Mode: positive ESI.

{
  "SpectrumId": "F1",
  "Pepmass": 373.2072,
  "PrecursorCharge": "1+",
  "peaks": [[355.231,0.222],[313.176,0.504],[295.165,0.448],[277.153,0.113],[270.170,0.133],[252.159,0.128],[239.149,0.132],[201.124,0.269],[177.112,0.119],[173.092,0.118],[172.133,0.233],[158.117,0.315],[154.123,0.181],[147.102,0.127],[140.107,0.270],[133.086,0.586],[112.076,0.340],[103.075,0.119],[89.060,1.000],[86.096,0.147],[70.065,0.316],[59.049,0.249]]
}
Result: Best ion formula, uncertain: C16H29N4O6+. This scan alone may not settle the call. Confidence 0.73. Retention time: 3.0 min.
Assigned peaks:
  313.176 C15H25N2O5+ (loss of CH4N2O)
  295.165 C15H23N2O4+ (loss of CH6N2O2)
  277.153 C15H21N2O3+ (loss of CH8N2O3)
  270.170 C14H24NO4+
  252.159 C14H22NO3+
  239.149 C10H23O6+
  201.124 C9H17N2O3+
  177.112 C8H17O4+
  173.092 C7H13N2O3+
  172.133 C9H18NO2+
  158.117 C8H16NO2+
  154.123 C9H16NO+
  147.102 C7H15O3+
  140.107 C8H14NO+
  133.086 C6H13O3+
  112.076 C6H10NO+
  103.075 C5H11O2+
  89.060 C4H9O2+
  86.096 C5H12N+
  70.065 C4H8N+
  59.049 C3H7O+

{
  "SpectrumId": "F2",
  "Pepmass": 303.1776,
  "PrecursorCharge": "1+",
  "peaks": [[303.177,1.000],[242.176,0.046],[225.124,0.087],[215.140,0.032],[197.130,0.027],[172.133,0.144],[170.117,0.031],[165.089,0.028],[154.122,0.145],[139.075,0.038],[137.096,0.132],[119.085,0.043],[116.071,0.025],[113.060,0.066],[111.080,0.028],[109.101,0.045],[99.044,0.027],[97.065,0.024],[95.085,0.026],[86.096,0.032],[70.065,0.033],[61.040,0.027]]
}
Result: Best ion formula, uncertain: C11H23N6O4+. This scan alone may not settle the call. Confidence 0.88. Retention time: 3.0 min.
Assigned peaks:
  303.177 precursor
  165.089 C6H9N6+
  116.071 C5H10NO2+
  113.060 C6H9O2+
  111.080 C7H11O+
  99.044 C5H7O2+
  97.065 C6H9O+
  95.085 C7H11+
  86.096 C5H12N+
  70.065 C4H8N+

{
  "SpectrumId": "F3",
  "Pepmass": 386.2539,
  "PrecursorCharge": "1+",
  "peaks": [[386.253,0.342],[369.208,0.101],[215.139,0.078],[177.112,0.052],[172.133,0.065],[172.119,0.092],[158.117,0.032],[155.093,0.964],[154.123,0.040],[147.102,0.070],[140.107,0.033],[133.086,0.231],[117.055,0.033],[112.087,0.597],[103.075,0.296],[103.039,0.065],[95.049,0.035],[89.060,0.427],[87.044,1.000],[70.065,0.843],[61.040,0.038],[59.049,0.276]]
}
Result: Small ions: 172.133 C9H18NO2+, 172.119 C6H14N5O+, 155.093 C6H11N4O+, 147.102 C7H15O3+, 133.086 C6H13O3+, 112.087 C5H10N3+, 103.075 C5H11O2+, 103.039 C4H7O3+, 89.060 C4H9O2+, 87.044 C4H7O2+, 70.065 C4H8N+, 59.049 C3H7O+. Possible markers: 133.086 (polyethylene glycol unit), 89.060 (polyethylene glycol unit), 70.065 (proline immonium). Retention time: 3.1 min.

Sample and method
Source given for the study: built environment
Acquired on: Q Exactive
Study design: Surfaces in office, research and teaching buildings were swabbed to profile the chemical makeup of the built environment. The design compares building types and surface materials, with blanks, pooled QC and standards as controls.
Sample: material: metal surface swab; method: C18 positive ESI Q Exactive Plus; surface location: door_handle_lab; extract: 50% ethanol; setting: research building
Title: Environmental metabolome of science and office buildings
Tags: built environment
Repository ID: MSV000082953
